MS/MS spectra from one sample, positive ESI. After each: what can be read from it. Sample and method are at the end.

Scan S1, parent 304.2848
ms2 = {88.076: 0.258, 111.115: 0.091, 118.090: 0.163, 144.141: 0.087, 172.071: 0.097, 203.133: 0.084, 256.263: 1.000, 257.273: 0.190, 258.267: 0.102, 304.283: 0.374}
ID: Tentative composition C17H38NO3+. RT 356 s.
Peak assignments: 304.283: precursor | 256.263: C16H34NO+ loss of CH4O2 | 88.076: C4H10NO+

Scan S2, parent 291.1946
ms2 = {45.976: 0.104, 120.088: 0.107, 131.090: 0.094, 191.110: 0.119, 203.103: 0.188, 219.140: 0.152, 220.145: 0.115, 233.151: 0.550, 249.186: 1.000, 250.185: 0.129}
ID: Tentative composition C18H27O3+. RT 399 s.

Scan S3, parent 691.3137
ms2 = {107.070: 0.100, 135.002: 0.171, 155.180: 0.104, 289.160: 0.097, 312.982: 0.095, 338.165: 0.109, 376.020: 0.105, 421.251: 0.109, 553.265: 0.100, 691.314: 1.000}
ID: Tentative composition C34H54NaO9P2+. This ion alone may not settle the call. RT 515 s.
Peak assignments: 691.314: precursor | 289.160: C21H21O+ | 155.180: C11H23+ | 107.070: C4H11O3+

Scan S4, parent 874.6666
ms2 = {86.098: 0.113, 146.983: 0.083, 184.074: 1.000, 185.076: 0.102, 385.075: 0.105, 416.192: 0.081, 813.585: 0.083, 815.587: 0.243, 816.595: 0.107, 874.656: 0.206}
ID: C52H93NO7P+; most likely C52H92NO7P as [M+H]+. No structure assigned. RT 543 s.
Peak assignments: 816.595: C48H83NO7P+ loss of C4H10 | 184.074: C5H15NO4P+

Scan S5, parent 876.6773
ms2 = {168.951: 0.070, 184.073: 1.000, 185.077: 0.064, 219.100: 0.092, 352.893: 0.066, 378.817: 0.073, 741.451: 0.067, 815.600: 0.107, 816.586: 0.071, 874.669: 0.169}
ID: A weak lead: PC O-44:6, C52H94NO7P, [M+H]+. This scan alone may not settle the call. RT 558 s.
Peak assignments: 219.100: C13H15O3+ | 184.073: C5H15NO4P+

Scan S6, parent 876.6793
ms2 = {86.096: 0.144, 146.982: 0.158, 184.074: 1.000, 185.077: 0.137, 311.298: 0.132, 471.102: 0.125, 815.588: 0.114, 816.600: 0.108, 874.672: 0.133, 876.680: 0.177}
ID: Likely the lipid PC O-44:6 (C52H94NO7P, [M+H]+). RT 560 s.
Peak assignments: 876.680: precursor | 816.600: C49H85O7P+• | 184.074: C5H15NO4P+ | 86.096: C5H12N+

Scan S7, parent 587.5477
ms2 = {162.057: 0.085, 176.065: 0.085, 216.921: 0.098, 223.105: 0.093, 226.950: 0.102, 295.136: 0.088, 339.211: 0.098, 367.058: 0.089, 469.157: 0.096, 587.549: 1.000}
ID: Tentative composition C36H72N2NaO2+. This ion alone may not settle the call. RT 618 s.

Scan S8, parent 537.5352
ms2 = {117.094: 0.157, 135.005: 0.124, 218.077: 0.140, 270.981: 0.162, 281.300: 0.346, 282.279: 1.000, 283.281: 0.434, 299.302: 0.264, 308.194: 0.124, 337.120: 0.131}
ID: Tentative composition C34H69N2O2+. Some main peaks are unassigned, so the spectrum may be mixed. RT 629 s.

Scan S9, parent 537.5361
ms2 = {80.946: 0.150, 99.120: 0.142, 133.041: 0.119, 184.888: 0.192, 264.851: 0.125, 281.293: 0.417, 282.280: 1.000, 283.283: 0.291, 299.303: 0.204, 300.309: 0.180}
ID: Tentative composition C34H69N2O2+. RT 630 s.

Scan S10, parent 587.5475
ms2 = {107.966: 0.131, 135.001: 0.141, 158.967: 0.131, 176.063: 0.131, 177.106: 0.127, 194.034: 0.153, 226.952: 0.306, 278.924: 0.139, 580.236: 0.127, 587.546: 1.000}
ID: Tentative composition C36H72N2NaO2+. This ion alone may not settle the call. Some main peaks are unassigned, so the spectrum may be mixed. RT 650 s.

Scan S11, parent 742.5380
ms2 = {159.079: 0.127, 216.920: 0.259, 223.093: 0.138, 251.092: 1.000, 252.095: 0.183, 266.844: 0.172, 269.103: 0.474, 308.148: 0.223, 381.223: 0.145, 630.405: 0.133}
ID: Tentative composition C41H77NO8P+. This scan alone may not settle the call. RT 663 s.

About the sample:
Species: Homo sapiens
MS platform: maXis
Material: mouth rinse
Method: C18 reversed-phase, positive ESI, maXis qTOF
Project: Cross Sectional CF Sputum Samples
Keywords: cystic fibrosis, sputum
Repository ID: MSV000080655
